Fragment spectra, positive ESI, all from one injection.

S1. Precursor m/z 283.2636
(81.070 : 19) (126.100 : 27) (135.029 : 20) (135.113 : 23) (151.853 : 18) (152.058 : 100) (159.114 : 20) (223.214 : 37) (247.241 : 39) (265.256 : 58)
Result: Ion formula C18H35O2+; adduct and structure open. Much of the strong signal is not assigned to this ion. Observed at 40 s.

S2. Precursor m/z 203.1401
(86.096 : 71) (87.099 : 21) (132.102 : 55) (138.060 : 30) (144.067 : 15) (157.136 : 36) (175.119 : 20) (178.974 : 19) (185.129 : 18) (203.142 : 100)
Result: Mass differences fit H2O to 185.129, CH2O2 to 157.136, C3H9N to 144.067. By mass alone: 86.096 C5H12N+. Often a marker: 86.096 (leucine or isoleucine immonium); isomers are possible. Observed at 41 s.

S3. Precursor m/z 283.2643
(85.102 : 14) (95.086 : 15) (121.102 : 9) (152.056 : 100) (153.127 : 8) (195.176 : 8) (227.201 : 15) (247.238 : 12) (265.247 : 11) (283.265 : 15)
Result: Best ion formula, uncertain: C18H35O2+. A better scan would help confirm this. Much of the strong signal is not assigned to this ion. Observed at 42 s.

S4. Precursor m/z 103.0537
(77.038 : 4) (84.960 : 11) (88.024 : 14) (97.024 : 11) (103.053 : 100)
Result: Ion formula C8H7+; adduct and structure open. A better scan would help confirm this. Observed at 42 s.

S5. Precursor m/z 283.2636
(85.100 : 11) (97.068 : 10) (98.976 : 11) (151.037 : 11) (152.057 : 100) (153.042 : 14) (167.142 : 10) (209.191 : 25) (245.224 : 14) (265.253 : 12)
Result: Best ion formula, uncertain: C18H35O2+. Much of the strong signal is not assigned to this ion. Observed at 43 s.

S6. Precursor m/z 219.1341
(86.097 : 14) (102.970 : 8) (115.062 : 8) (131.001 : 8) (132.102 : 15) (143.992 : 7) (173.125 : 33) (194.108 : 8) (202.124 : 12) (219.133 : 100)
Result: Ion C9H19N2O4+, likely [M+H]+ of C9H18N2O4; structure open. Observed at 44 s.

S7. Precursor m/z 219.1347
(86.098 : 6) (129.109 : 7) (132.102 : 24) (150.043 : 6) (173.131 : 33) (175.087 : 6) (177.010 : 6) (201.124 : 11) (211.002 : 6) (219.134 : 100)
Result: Ion C9H19N2O4+, likely [M+H]+ of C9H18N2O4; structure open. Observed at 45 s.

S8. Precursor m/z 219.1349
(86.098 : 45)[C5H12N+] (92.865 : 18) (113.112 : 24) (129.109 : 13) (130.067 : 20) (132.103 : 95)[C6H14NO2+ (loss of C3H5NO2)] (149.072 : 15)[C8H9N2O+ (loss of CH10O3)] (173.131 : 37) (213.001 : 13) (219.133 : 100)[precursor]
Result: [M+H]+ of C9H18N2O4; a weak lead is Serylleucine, CC(C)CC(NC(=O)C(N)CO)C(=O)O or something close to it. Likely class: Carboxylic acids and derivatives. Confidence 0.52. Observed at 47 s.
Possible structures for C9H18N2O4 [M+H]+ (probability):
Serylleucine, CC(C)CC(NC(=O)C(N)CO)C(=O)O: 0.52
Ser-Ile, CCC(C)C(NC(=O)C(N)CO)C(=O)O: 0.03
something else: 0.45

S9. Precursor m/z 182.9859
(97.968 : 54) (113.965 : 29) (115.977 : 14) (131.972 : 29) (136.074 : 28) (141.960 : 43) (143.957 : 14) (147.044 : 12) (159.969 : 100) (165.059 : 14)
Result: Likely inorganic or metal-containing ion. Confidence 0.80. Observed at 47 s.

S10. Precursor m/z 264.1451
(86.095 : 8) (131.058 : 7) (200.128 : 43)[C10H18NO3+ (loss of CH2O2 + H2O)] (218.140 : 11)[C10H20NO4+ (loss of CH2O2)] (228.126 : 22) (229.129 : 16) (237.010 : 10) (246.133 : 100)[C11H20NO5+ (loss of H2O)] (247.138 : 13) (247.248 : 7)
Result: Best ion formula, uncertain: C11H22NO6+. A better scan would help confirm this. Confidence 0.83. Observed at 50 s.

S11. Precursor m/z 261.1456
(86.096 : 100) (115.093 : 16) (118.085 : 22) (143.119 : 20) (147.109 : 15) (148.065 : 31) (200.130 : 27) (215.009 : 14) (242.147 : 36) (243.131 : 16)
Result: By mass alone: 143.119 C7H15N2O+, 86.096 C5H12N+. Often a marker: 86.096 (leucine or isoleucine immonium); isomers are possible. Observed at 50 s.

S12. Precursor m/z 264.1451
(126.058 : 7) (134.027 : 9) (172.136 : 7) (182.120 : 21) (200.125 : 44) (211.027 : 7) (218.138 : 11)[C10H20NO4+ (loss of CH2O2)] (246.132 : 100)[C11H20NO5+ (loss of H2O)] (247.135 : 9) (264.145 : 23)[precursor]
Result: Best ion formula, uncertain: C11H22NO6+. A better scan would help confirm this. Confidence 0.83. Observed at 51 s.

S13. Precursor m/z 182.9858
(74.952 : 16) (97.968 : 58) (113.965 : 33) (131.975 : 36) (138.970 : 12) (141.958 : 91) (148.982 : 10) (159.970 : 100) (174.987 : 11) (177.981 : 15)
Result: Likely inorganic or metal-containing ion. Confidence 0.80. Observed at 51 s.

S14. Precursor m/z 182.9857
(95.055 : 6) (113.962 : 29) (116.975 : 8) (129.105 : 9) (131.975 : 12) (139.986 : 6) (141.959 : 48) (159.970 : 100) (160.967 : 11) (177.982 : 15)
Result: Likely inorganic or metal-containing ion. Confidence 0.80. Observed at 52 s.

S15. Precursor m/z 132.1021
(84.959 : 21) (85.964 : 8) (86.096 : 100)[C5H12N+ (loss of CH2O2)] (86.963 : 7) (103.054 : 25) (104.059 : 9) (112.991 : 7) (113.061 : 12) (114.095 : 8) (132.102 : 100)[precursor]
Result: [M+H]+ of C6H13NO2; a weak lead is Leucine, CC(C)CC(N)C(=O)O or something close to it. Likely class: Carboxylic acids and derivatives. A better scan would help confirm this. Confidence 0.54. Observed at 53 s.
Possible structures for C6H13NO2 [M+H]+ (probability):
Leucine, CC(C)CC(N)C(=O)O: 0.54
something else: 0.46

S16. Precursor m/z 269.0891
(120.085 : 16) (136.062 : 48)[C4H10NO4+] (137.044 : 100)[C4H9O5+] (147.046 : 9) (152.057 : 25)[C4H10NO5+] (165.053 : 9) (182.090 : 8) (200.025 : 8) (203.144 : 8) (245.948 : 15)
Result: [M+H]+ of C10H12N4O5; best candidate, uncertain: Inosine, O=c1nc[nH]c2c1ncn2C1OC(CO)C(O)C1O. Confidence 0.68. Observed at 53 s.
Possible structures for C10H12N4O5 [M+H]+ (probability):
Inosine, O=c1nc[nH]c2c1ncn2C1OC(CO)C(O)C1O: 0.68
Allopurinol riboside, OCC1OC(n2ncc3c(O)ncnc32)C(O)C1O: 0.11
something else: 0.21

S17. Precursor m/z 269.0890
(111.123 : 7) (136.062 : 66)[C4H10NO4+] (137.046 : 100)[C5H5N4O+ (*n1cnc2c(=O)nc[nH]c21)] (138.049 : 10) (138.085 : 6) (152.056 : 27)[C4H10NO5+] (182.084 : 17) (218.031 : 5) (241.125 : 5) (251.098 : 6)
Result: Likely Inosine, O=c1nc[nH]c2c1ncn2C1OC(CO)C(O)C1O (C10H12N4O5, [M+H]+). Likely class: Purine nucleosides. A better scan would help confirm this. Confidence 0.81. Observed at 55 s.
Possible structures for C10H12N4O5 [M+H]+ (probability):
Inosine, O=c1nc[nH]c2c1ncn2C1OC(CO)C(O)C1O: 0.81
something else: 0.19

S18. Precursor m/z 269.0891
(113.030 : 5) (120.081 : 11)[C8H10N+] (136.062 : 23)[C4H10NO4+] (137.046 : 100)[C5H5N4O+] (138.046 : 8) (152.058 : 24) (165.054 : 5) (182.081 : 5)[C9H12NO3+ (loss of CHN3O2)] (223.104 : 5) (253.106 : 6)
Result: [M+H]+ of C10H12N4O5; best candidate, uncertain: Inosine, O=c1nc[nH]c2c1ncn2C1OC(CO)C(O)C1O. Likely class: Purine nucleosides. Confidence 0.70. Observed at 56 s.
Possible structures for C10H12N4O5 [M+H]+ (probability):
Inosine, O=c1nc[nH]c2c1ncn2C1OC(CO)C(O)C1O: 0.70
Allopurinol riboside, OCC1OC(n2ncc3c(O)ncnc32)C(O)C1O: 0.11
something else: 0.19

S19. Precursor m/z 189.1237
(75.057 : 9)[C2H7N2O+] (84.959 : 16) (86.095 : 74)[C5H12N+] (132.103 : 42)[C6H14NO2+ (loss of C2H3NO)] (143.117 : 79)[C7H15N2O+ (loss of CH2O2)] (143.998 : 21) (145.122 : 9) (159.973 : 12) (171.110 : 11) (189.122 : 100)[precursor]
Result: Ion C8H17N2O3+, likely [M+H]+ of C8H16N2O3; structure open. Likely class: Carboxylic acids and derivatives. A better scan would help confirm this. Confidence 0.89. Observed at 58 s.
Possible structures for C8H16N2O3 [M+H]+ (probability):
Gly-Leu, CC(C)CC(NC(=O)CN)C(=O)O: 0.23
Gly-Ile, CCC(C)C(NC(=O)CN)C(=O)O: 0.20
3-methyl-2-(methylcarbamoylamino)pentanoic acid, CCC(C)C(NC(=O)NC)C(=O)O: 0.04
something else: 0.53

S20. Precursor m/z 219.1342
(86.098 : 12)[C5H12N+] (132.102 : 44)[C6H14NO2+ (loss of C3H5NO2)] (134.908 : 3) (155.118 : 3)[C8H15N2O+ (loss of CH2O2 + H2O)] (161.034 : 3) (172.153 : 4) (173.128 : 33)[C8H17N2O2+ (loss of CH2O2)] (175.099 : 4) (201.123 : 24)[C9H17N2O3+ (loss of H2O)] (219.136 : 100)[precursor]
Result: [M+H]+ of C9H18N2O4; a weak lead is Serylleucine, CC(C)CC(NC(=O)C(N)CO)C(=O)O or something close to it. Likely class: Carboxylic acids and derivatives. Confidence 0.68. Observed at 60 s.
Possible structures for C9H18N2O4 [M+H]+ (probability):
Serylleucine, CC(C)CC(NC(=O)C(N)CO)C(=O)O: 0.68
Ser-Ile, CCC(C)C(NC(=O)C(N)CO)C(=O)O: 0.05
something else: 0.27

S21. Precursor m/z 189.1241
(75.059 : 7) (86.096 : 65)[C5H12N+] (125.988 : 13) (132.102 : 29)[C6H14NO2+ (loss of C2H3NO)] (133.102 : 9) (143.117 : 77)[C7H15N2O+ (loss of CH2O2)] (144.127 : 8) (162.004 : 8) (171.110 : 16) (189.122 : 100)[precursor]
Result: Ion C8H17N2O3+, likely [M+H]+ of C8H16N2O3; structure open. Likely class: Carboxylic acids and derivatives. A better scan would help confirm this. Confidence 0.93. Observed at 60 s.
Possible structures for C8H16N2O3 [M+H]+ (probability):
Gly-Ile, CCC(C)C(NC(=O)CN)C(=O)O: 0.15
something else: 0.85

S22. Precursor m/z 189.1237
(75.053 : 10) (84.964 : 8) (86.095 : 28)[C5H12N+] (132.102 : 51)[C6H14NO2+ (loss of C2H3NO)] (143.118 : 62)[C7H15N2O+ (loss of CH2O2)] (143.992 : 6) (144.121 : 5) (144.980 : 4) (171.115 : 6) (189.124 : 100)[precursor]
Result: Likely Gly-Leu, CC(C)CC(NC(=O)CN)C(=O)O or a close isomer (C8H16N2O3, [M+H]+). Likely class: Carboxylic acids and derivatives. A better scan would help confirm this. Confidence 0.76. Observed at 61 s.
Possible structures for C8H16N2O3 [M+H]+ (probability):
Gly-Leu, CC(C)CC(NC(=O)CN)C(=O)O: 0.76
Gly-Ile, CCC(C)C(NC(=O)CN)C(=O)O: 0.03
something else: 0.21

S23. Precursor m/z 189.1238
(84.081 : 6)[C5H10N+] (86.096 : 36)[C5H12N+] (132.102 : 35)[C6H14NO2+ (loss of C2H3NO)] (143.117 : 75)[C7H15N2O+ (loss of CH2O2)] (144.001 : 8) (147.109 : 5) (162.012 : 4) (171.115 : 4) (184.103 : 5) (189.123 : 100)[precursor]
Result: Ion C8H17N2O3+, likely [M+H]+ of C8H16N2O3; structure open. Likely class: Carboxylic acids and derivatives. A better scan would help confirm this. Confidence 0.93. Observed at 62 s.
Possible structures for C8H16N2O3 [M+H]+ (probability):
Gly-Ile, CCC(C)C(NC(=O)CN)C(=O)O: 0.15
something else: 0.85

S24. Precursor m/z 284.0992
(125.096 : 11) (135.027 : 11) (138.091 : 6)[C8H12NO+] (152.057 : 100)[C5H6N5O+] (153.059 : 5) (166.086 : 6) (167.145 : 7) (183.080 : 5) (215.142 : 6) (265.250 : 11)
Result: Ion C10H14N5O5+, likely [M+H]+ of C10H13N5O5; structure open. Likely class: Purine nucleosides. Confidence 0.84. Observed at 62 s.

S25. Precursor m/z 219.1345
(84.960 : 4) (86.096 : 13)[C5H12N+] (125.988 : 3) (132.102 : 40)[C6H14NO2+ (loss of C3H5NO2)] (133.108 : 4) (148.101 : 3) (170.797 : 3) (173.130 : 34)[C8H17N2O2+ (loss of CH2O2)] (201.125 : 11)[C9H17N2O3+ (loss of H2O)] (219.135 : 100)[precursor]
Result: [M+H]+ of C9H18N2O4; a weak lead is Serylleucine, CC(C)CC(NC(=O)C(N)CO)C(=O)O or something close to it. Likely class: Carboxylic acids and derivatives. Confidence 0.67. Observed at 63 s.
Possible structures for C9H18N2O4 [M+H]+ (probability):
Serylleucine, CC(C)CC(NC(=O)C(N)CO)C(=O)O: 0.67
Ser-Ile, CCC(C)C(NC(=O)C(N)CO)C(=O)O: 0.05
something else: 0.28

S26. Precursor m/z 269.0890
(120.083 : 5) (136.061 : 12)[C4H10NO4+] (137.046 : 100)[C5H5N4O+ (*n1cnc2c(=O)nc[nH]c21)] (139.048 : 4) (152.057 : 10) (153.062 : 5) (269.085 : 4)[precursor]
Result: Likely Inosine, O=c1nc[nH]c2c1ncn2C1OC(CO)C(O)C1O (C10H12N4O5, [M+H]+). Likely class: Purine nucleosides. Confidence 0.71. Observed at 63 s.
Possible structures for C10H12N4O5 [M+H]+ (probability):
Inosine, O=c1nc[nH]c2c1ncn2C1OC(CO)C(O)C1O: 0.71
Allopurinol riboside, OCC1OC(n2ncc3c(O)ncnc32)C(O)C1O: 0.11
something else: 0.18

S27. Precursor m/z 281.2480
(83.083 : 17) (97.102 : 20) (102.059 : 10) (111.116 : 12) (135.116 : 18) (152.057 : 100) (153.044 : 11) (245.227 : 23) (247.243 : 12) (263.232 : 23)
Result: Best ion formula, uncertain: C18H33O2+. Much of the strong signal is not assigned to this ion. Observed at 64 s.

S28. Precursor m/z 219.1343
(86.098 : 6)[C5H12N+] (124.065 : 2) (130.054 : 3) (132.102 : 42)[C6H14NO2+ (loss of C3H5NO2)] (135.039 : 2) (162.002 : 2) (173.129 : 32)[C8H17N2O2+ (loss of CH2O2)] (191.127 : 3) (194.952 : 3) (219.133 : 100)[precursor]
Result: Ion C9H19N2O4+, likely [M+H]+ of C9H18N2O4; structure open. Likely class: Carboxylic acids and derivatives. A better scan would help confirm this. Confidence 0.78. Observed at 65 s.
Possible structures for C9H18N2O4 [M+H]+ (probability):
Serylleucine, CC(C)CC(NC(=O)C(N)CO)C(=O)O: 0.13
CC(C)CC(NC(=O)C(O)CN)C(=O)O: 0.07
something else: 0.80

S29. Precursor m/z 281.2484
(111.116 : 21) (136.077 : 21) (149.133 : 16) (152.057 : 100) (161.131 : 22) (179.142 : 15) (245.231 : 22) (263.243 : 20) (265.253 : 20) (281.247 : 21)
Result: Best ion formula, uncertain: C18H33O2+. Much of the strong signal is not assigned to this ion. Observed at 66 s.

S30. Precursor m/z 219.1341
(86.096 : 10)[C5H12N+] (90.055 : 3)[C3H8NO2+] (132.101 : 34)[C6H14NO2+ (loss of C3H5NO2)] (136.141 : 3) (173.129 : 29)[C8H17N2O2+ (loss of CH2O2)] (175.118 : 3) (195.025 : 3) (201.127 : 14) (202.126 : 4) (219.133 : 100)[precursor]
Result: [M+H]+ of C9H18N2O4; a weak lead is Serylleucine, CC(C)CC(NC(=O)C(N)CO)C(=O)O or something close to it. Likely class: Carboxylic acids and derivatives. A better scan would help confirm this. Confidence 0.54. Observed at 66 s.
Possible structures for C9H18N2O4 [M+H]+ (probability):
Serylleucine, CC(C)CC(NC(=O)C(N)CO)C(=O)O: 0.26
CC(C)CC(NC(=O)C(O)CN)C(=O)O: 0.13
something else: 0.61

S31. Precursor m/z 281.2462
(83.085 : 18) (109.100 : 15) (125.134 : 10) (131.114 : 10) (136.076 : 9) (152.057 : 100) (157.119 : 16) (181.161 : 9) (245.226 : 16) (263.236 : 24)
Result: Best ion formula, uncertain: C18H33O2+. Much of the strong signal is not assigned to this ion. Observed at 66 s.

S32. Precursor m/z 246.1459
(118.086 : 21)[C5H12NO2+] (132.102 : 25)[C6H14NO2+] (166.089 : 26) (171.109 : 15) (187.107 : 30)[C8H15N2O3+ (loss of C2H5NO)] (200.138 : 19)[C9H18N3O2+ (loss of CH2O2)] (201.122 : 22) (212.091 : 64) (229.119 : 100)[C10H17N2O4+ (loss of NH3)] (246.146 : 82)[precursor]
Result: Likely Asparaginyl-Isoleucine, CCC(C)C(NC(=O)C(N)CC(N)=O)C(=O)O or a close isomer (C10H19N3O4, [M+H]+). Likely class: Carboxylic acids and derivatives. Confidence 0.75. Observed at 67 s.
Possible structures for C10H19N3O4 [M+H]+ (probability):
Asparaginyl-Isoleucine, CCC(C)C(NC(=O)C(N)CC(N)=O)C(=O)O: 0.43
CC(C)(C)C(NC(=O)C(N)CC(N)=O)C(=O)O: 0.03
something else: 0.54

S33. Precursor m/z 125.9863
(84.960 : 100)[CH3Cl2+ (loss of C2H3N)] (85.952 : 8) (102.968 : 11) (113.034 : 10) (115.025 : 9)
Result: Best ion formula, uncertain: C3H6Cl2N+. A better scan would help confirm this. Confidence 0.52. Observed at 71 s.

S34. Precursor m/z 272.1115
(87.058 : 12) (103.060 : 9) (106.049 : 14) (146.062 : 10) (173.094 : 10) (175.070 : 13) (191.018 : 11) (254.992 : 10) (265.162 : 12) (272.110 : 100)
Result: Best ion formula, uncertain: C10H19NNaO6+. This ion alone may not settle the call. Observed at 72 s.

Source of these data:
Species: Mus musculus
Mass spectrometer: maXis
Method: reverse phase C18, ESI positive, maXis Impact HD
Treatment: high-fat diet
Strain: FVB
Time: 5 months
Antibiotics: none
Material: feces
Health: FVB NASH driven HCC, CD8ko
Genotype: Cd8a knockout
Extract: ethanol-water (9:1)
Data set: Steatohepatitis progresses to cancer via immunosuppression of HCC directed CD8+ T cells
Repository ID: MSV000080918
